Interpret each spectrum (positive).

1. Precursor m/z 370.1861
mz 81.0703 intensity 0.15 "C6H9+"
mz 99.0805 intensity 0.14 "C6H11O+"
mz 139.0390 intensity 0.11 "C7H7O3+"
mz 143.1067 intensity 0.20 "C8H15O2+"
mz 173.0961 intensity 0.10 "C12H13O+ (C6H15NO6 lost)"
mz 189.0911 intensity 0.12 "C12H13O2+ (C6H15NO5 lost)"
mz 199.1121 intensity 0.11 "C14H15O+ (C4H13NO6 lost)"
mz 203.1068 intensity 0.14 "C13H15O2+ (C5H13NO5 lost)"
mz 215.1076 intensity 0.12
mz 217.1224 intensity 0.14 "C14H17O2+ (C4H11NO5 lost)"
mz 227.1068 intensity 0.13 "C15H15O2+ (C3H13NO5 lost)"
mz 229.1226 intensity 0.12 "C15H17O2+ (C3H11NO5 lost)"
mz 231.1021 intensity 0.15
mz 245.1176 intensity 0.31 "C15H17O3+ (C3H11NO4 lost)"
mz 247.1332 intensity 0.16 "C15H19O3+ (C3H9NO4 lost)"
mz 249.1125 intensity 0.12 "C14H17O4+ (C4H11NO3 lost)"
mz 255.1017 intensity 0.11 "C16H15O3+ (C2H13NO4 lost)"
mz 259.0968 intensity 0.12 "C15H15O4+ (C3H13NO3 lost)"
mz 263.1279 intensity 0.22 "C15H19O4+ (C3H9NO3 lost)"
mz 273.1122 intensity 0.44 "C16H17O4+ (C2H11NO3 lost)"
mz 273.1484 intensity 0.21 "C17H21O3+ (CH7NO4 lost)"
mz 275.1289 intensity 0.10 "C16H19O4+ (C2H9NO3 lost)"
mz 277.1073 intensity 0.22 "C15H17O5+ (C3H11NO2 lost)"
mz 291.1229 intensity 0.63 "C16H19O5+ (C2H9NO2 lost)"
mz 291.1585 intensity 0.16 "C17H23O4+ (CH5NO3 lost)"
mz 295.1193 intensity 0.11
mz 301.1072 intensity 0.20
mz 301.1432 intensity 0.15
mz 309.1332 intensity 0.44 "C16H21O6+ (C2H7NO lost)"
mz 319.1177 intensity 0.57
mz 319.1542 intensity 0.31
mz 337.0916 intensity 0.10
mz 337.1281 intensity 1.00
mz 337.1653 intensity 0.30
mz 355.1388 intensity 0.53
mz 355.1752 intensity 0.11
Identity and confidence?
Likely formula C18H24O7 ([M+NH4]+, ion C18H28NO7+). (p = 0.85). It comes off at 273 s.

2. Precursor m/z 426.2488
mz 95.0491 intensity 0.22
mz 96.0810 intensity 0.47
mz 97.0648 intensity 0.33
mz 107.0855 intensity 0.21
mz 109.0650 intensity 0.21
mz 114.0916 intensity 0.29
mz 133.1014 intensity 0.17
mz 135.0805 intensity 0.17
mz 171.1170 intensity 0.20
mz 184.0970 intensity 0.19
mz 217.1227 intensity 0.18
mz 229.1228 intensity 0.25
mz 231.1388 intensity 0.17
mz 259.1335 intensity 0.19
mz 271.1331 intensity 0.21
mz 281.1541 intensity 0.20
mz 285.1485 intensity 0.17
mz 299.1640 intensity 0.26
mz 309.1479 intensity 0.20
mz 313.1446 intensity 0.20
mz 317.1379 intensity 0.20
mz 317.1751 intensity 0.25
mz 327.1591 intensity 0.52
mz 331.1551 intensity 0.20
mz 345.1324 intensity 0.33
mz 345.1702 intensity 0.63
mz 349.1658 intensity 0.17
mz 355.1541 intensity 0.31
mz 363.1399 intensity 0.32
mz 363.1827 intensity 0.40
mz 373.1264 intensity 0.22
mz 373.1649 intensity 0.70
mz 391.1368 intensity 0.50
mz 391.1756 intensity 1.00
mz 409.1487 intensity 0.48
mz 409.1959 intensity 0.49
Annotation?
Low-mass fragments fit 171.1170 C13H15+, 135.0805 C9H11O+, 133.1014 C10H13+, 114.0916 C6H12NO+, 109.0650 C7H9O+, 107.0855 C8H11+, 97.0648 C6H9O+, 96.0810 C6H10N+, 95.0491 C6H7O+. No confident formula. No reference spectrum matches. It comes off at 359 s.

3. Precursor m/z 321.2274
mz 87.0442 intensity 1.00 "C4H7O2+"
mz 93.0700 intensity 0.03
mz 95.0857 intensity 0.04
mz 97.0646 intensity 0.03
mz 105.0336 intensity 0.04
mz 107.0858 intensity 0.04
mz 109.0649 intensity 0.04
mz 119.0858 intensity 0.04
mz 121.1013 intensity 0.03
mz 133.1016 intensity 0.03
mz 135.0806 intensity 0.04 "C9H11O+ (C7H22O5 lost)"
mz 145.1014 intensity 0.06 "C11H13+ (C5H20O6 lost)"
mz 151.0761 intensity 0.03
mz 157.1013 intensity 0.04
mz 161.0962 intensity 0.04 "C11H13O+ (C5H20O5 lost)"
mz 163.0750 intensity 0.03
mz 171.1172 intensity 0.04 "C13H15+ (C3H18O6 lost)"
mz 173.0957 intensity 0.03
mz 173.1329 intensity 0.03
mz 183.1164 intensity 0.03
mz 187.1120 intensity 0.04
mz 187.1482 intensity 0.03
mz 197.1327 intensity 0.04
mz 201.1269 intensity 0.05
mz 215.1067 intensity 0.05
mz 215.1432 intensity 0.05
mz 229.1224 intensity 0.06
mz 243.1379 intensity 0.06
mz 257.1170 intensity 0.04
mz 257.1548 intensity 0.08
mz 261.1485 intensity 0.07
mz 275.1288 intensity 0.04
mz 275.1646 intensity 0.06
mz 285.1484 intensity 0.07
mz 303.1221 intensity 0.07
mz 303.1596 intensity 0.14
Best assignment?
Tentative composition C16H33O6+. (p = 0.65). It comes off at 375 s.
Possible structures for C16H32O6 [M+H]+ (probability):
2-[2-[2-(2-hexoxyethoxy)ethoxy]ethoxy]ethyl acetate, CCCCCCOCCOCCOCCOCCOC(C)=O, p=12%
other, p=88%

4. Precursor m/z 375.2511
mz 81.0700 intensity 0.12 "C6H9+"
mz 83.0859 intensity 0.06 "C6H11+"
mz 91.0542 intensity 0.04 "C7H7+"
mz 95.0496 intensity 0.07 "C6H7O+"
mz 95.0857 intensity 0.13 "C7H11+"
mz 97.0651 intensity 0.05 "C6H9O+"
mz 97.1012 intensity 0.04 "C7H13+"
mz 99.0807 intensity 0.05 "C6H11O+"
mz 105.0699 intensity 0.05 "C8H9+"
mz 107.0857 intensity 0.08 "C8H11+"
mz 109.0647 intensity 0.05 "C7H9O+"
mz 109.1013 intensity 0.11 "C8H13+"
mz 110.1044 intensity 0.04
mz 111.1171 intensity 0.04 "C8H15+"
mz 119.0854 intensity 0.04 "C9H11+"
mz 121.1009 intensity 0.09 "C9H13+"
mz 123.1169 intensity 0.04 "C9H15+"
mz 125.0961 intensity 0.06 "C8H13O+"
mz 133.1012 intensity 0.07 "C10H13+"
mz 135.1167 intensity 0.06 "C10H15+"
mz 145.0457 intensity 0.04
mz 145.1013 intensity 0.07 "C11H13+"
mz 147.1169 intensity 0.08 "C11H15+"
mz 153.0909 intensity 0.05 "C9H13O2+"
mz 159.1170 intensity 0.04 "C12H15+"
mz 161.1328 intensity 0.04 "C12H17+"
mz 173.1321 intensity 0.05 "C13H17+"
mz 177.1646 intensity 0.03 "C13H21+ (C8H15NaO4 lost)"
mz 183.9546 intensity 0.04
mz 185.0974 intensity 0.04
mz 187.1486 intensity 0.05 "C14H19+ (C7H17NaO4 lost)"
mz 287.9747 intensity 0.04
mz 339.2692 intensity 0.04
mz 358.2485 intensity 0.04 "C21H35NaO3+•"
mz 375.2512 intensity 1.00 "C21H36NaO4+ (precursor)"
What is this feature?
Tentative composition C21H36NaO4+. This ion alone may not settle the call. (p = 0.84). It comes off at 650 s.

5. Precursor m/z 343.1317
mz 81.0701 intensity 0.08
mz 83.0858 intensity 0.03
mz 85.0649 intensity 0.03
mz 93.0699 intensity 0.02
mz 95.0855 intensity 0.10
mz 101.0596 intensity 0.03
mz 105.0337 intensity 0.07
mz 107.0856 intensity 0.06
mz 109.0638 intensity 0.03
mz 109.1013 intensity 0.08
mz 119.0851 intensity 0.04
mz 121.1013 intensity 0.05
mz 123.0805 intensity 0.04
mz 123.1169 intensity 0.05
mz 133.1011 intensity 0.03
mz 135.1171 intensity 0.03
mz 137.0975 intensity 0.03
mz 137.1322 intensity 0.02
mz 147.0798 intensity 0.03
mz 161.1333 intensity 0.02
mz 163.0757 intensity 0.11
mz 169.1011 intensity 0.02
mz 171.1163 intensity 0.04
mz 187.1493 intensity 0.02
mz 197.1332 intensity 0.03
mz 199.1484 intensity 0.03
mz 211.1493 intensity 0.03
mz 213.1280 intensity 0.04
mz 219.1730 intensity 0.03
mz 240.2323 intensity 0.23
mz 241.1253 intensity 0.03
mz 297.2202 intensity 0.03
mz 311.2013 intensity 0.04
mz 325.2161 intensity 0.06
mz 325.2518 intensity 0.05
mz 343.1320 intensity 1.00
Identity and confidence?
Low-mass fragments fit 169.1011 C13H13+, 137.1322 C10H17+, 135.1171 C10H15+, 133.1011 C10H13+, 123.1169 C9H15+, 123.0805 C8H11O+, 121.1013 C9H13+, 109.1013 C8H13+, 107.0856 C8H11+, 101.0596 C5H9O2+, 95.0855 C7H11+, 93.0699 C7H9+, 85.0649 C5H9O+, 83.0858 C6H11+, 81.0701 C6H9+. No confident formula. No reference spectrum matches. It comes off at 654 s.

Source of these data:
Source given for the study: environmental samples
Acquired on: Q Exactive
Study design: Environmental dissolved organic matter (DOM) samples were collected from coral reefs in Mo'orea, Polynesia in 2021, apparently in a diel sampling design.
Setting: coral reef
Material: reef water dissolved organic matter
Project: Moorea2021 Diel PearlJam Recharge
